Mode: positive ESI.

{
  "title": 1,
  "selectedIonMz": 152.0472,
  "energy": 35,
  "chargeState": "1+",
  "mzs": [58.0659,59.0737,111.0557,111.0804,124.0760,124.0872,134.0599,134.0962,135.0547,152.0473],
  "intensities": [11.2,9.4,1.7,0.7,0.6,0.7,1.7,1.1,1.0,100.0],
  "label": ["C3H8N+ loss of C3H3KO","","","","","","","","","C6H11KNO+ precursor"]
}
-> [M+K]+ of C6H11NO; best candidate, uncertain: Caprolactam, OC1=NCCCCC1. This ion alone may not settle the call. Estimated probability 0.54. Elutes at 1598 s.

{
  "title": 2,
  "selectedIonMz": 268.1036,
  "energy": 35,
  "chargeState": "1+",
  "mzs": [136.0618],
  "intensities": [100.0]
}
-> Composition C10H14N5O4+; not identified further. This scan alone may not settle the call. Estimated probability 0.90. Elutes at 1624 s.
Possible structures for C10H13N5O4 [M+H]+ (probability): Adenosine, Nc1ncnc2c1ncn2C1OC(CO)C(O)C1O 0.22; 2-(hydroxymethyl)-5-(2-imino-1H-purin-9-yl)oxolane-3,4-diol, N=c1nc2c(c[nH]1)ncn2C1OC(CO)C(O)C1O 0.03; other 0.75

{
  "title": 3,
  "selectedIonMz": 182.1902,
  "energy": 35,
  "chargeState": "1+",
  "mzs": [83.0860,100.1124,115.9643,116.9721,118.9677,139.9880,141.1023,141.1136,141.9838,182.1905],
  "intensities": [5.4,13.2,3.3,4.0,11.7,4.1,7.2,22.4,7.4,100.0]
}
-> Tentative composition C12H24N+. Elutes at 1628 s.

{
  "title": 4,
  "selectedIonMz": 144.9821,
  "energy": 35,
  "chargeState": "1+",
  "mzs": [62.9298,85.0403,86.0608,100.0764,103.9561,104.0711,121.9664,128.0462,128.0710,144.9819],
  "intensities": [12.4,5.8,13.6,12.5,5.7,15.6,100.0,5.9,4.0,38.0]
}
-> No formula scored well. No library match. Elutes at 1628 s.

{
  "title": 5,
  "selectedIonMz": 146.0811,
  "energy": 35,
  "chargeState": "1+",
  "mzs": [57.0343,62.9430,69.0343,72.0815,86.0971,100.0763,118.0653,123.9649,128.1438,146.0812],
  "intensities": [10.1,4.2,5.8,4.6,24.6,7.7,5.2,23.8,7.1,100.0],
  "label": ["C3H5O+ loss of C3H7NO2","","C4H5O+ loss of C2H7NO2","C4H10N+ loss of C2H2O3","","C5H10NO+ loss of CH2O2","","","","C6H12NO3+ precursor"]
}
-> C6H12NO3+; most likely C6H11NO3 as [M+H]+. No structure assigned. Estimated probability 0.80. Elutes at 1635 s.

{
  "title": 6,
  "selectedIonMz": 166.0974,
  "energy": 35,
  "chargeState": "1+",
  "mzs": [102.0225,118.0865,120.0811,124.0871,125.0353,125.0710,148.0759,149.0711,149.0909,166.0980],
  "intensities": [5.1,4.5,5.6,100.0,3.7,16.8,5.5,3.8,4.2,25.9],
  "label": ["","","","C6H10N3+ loss of C2H2O","","C6H9N2O+ loss of C2H3N","","","","C8H12N3O+ precursor"]
}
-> C8H12N3O+; most likely C8H11N3O as [M+H]+. No structure assigned. Estimated probability 0.84. The spectrum may be mixed. Elutes at 1639 s.

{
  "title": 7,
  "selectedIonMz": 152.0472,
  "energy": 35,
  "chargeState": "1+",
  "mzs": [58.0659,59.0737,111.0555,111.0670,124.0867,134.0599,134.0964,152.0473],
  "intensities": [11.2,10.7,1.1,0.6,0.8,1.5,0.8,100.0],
  "label": ["C3H8N+ loss of C3H3KO","","","","","","","C6H11KNO+ precursor"]
}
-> [M+K]+ of C6H11NO; best candidate, uncertain: Caprolactam, OC1=NCCCCC1. This ion alone may not settle the call. Estimated probability 0.54. Elutes at 1641 s.

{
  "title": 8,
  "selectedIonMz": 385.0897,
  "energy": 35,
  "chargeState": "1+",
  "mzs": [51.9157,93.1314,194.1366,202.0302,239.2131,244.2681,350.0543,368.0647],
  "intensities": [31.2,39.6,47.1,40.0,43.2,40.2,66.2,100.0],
  "label": ["","","","","","","C16H16NO4S2+ loss of H2O + NH3","C16H18NO5S2+ loss of NH3"]
}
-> Tentative composition C16H21N2O5S2+. Estimated probability 0.52. Elutes at 1647 s.
Possible structures for C16H17NO5S2 [M+NH4]+ (probability): O=C(O)CCCCCN1C(=O)C(=Cc2ccc(O)c(O)c2)SC1=S 0.26; iCRT5, COc1ccc(C=C2SC(=S)N(CCCC(=O)O)C2=O)cc1OC 0.06; other 0.68

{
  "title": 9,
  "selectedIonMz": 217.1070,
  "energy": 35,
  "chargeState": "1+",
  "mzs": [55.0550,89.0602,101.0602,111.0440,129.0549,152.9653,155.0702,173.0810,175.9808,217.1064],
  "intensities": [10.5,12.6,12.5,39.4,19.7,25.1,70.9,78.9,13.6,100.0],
  "label": ["C4H7+","","","C4H5N3O+•","C7H8NNa+•","","","C7H10N4Na+ loss of C2H4O","","C9H14N4NaO+ precursor"]
}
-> Likely Azimexon, CC(C)(N1CC1C#N)N1CC1C(N)=O (C9H14N4O, [M+Na]+). Likely class: Carboxylic acids and derivatives. This scan alone may not settle the call. Estimated probability 0.73. Elutes at 1657 s.
Possible structures for C9H14N4O [M+Na]+ (probability): Azimexon, CC(C)(N1CC1C#N)N1CC1C(N)=O 0.73; other 0.27

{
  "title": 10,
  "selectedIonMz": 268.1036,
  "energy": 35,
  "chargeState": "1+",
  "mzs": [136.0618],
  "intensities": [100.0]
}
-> Composition C10H14N5O4+; not identified further. This scan alone may not settle the call. Estimated probability 0.92. Elutes at 1667 s.
Possible structures for C10H13N5O4 [M+H]+ (probability): Adenosine, Nc1ncnc2c1ncn2C1OC(CO)C(O)C1O 0.22; 2-(hydroxymethyl)-5-(2-imino-1H-purin-9-yl)oxolane-3,4-diol, N=c1nc2c(c[nH]1)ncn2C1OC(CO)C(O)C1O 0.03; other 0.75

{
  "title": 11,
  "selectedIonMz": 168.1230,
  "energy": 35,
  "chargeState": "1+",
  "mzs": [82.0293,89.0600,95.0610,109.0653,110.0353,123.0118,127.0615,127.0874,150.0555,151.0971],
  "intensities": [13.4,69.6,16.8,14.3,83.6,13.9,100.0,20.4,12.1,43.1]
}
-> Composition C6H18NO4+; not identified further. The spectrum may be mixed. Elutes at 1669 s.

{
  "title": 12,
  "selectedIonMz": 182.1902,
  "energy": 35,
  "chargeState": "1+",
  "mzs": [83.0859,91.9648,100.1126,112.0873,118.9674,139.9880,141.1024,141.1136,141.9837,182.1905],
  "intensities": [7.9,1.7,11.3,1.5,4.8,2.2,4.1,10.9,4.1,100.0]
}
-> Tentative composition C12H24N+. Elutes at 1671 s.

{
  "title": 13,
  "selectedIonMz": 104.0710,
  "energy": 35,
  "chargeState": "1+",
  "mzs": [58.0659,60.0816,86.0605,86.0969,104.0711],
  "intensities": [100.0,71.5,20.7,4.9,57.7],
  "label": ["C3H8N+ loss of CH2O2","C3H10N+ loss of CO2","C4H8NO+ loss of H2O","","C4H10NO2+ precursor"]
}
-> C4H10NO2+; most likely C4H9NO2 as [M+H]+. No structure assigned. Estimated probability 0.78. Elutes at 1671 s.
Possible structures for C4H9NO2 [M+H]+ (probability): N-Ethylglycine, CCNCC(=O)O 0.09; Dimethylglycine, CN(C)CC(=O)O 0.09; 2-aminobutyric acid, CCC(N)C(=O)O 0.06; 2-(dimethylamino)-2-hydroxyacetaldehyde, CN(C)C(O)C=O 0.05; 3-amino-1-hydroxybutan-2-one, CC(N)C(=O)CO 0.04; other 0.67

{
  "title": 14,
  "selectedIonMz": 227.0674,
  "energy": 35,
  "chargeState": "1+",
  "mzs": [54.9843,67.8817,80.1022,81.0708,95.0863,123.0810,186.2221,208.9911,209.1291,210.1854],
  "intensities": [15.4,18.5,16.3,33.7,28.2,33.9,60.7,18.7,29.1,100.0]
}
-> Low-mass fragments fit 81.0708 C6H9+. No formula scored well. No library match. Elutes at 1673 s.

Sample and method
This injection: a blank or control run
MassIVE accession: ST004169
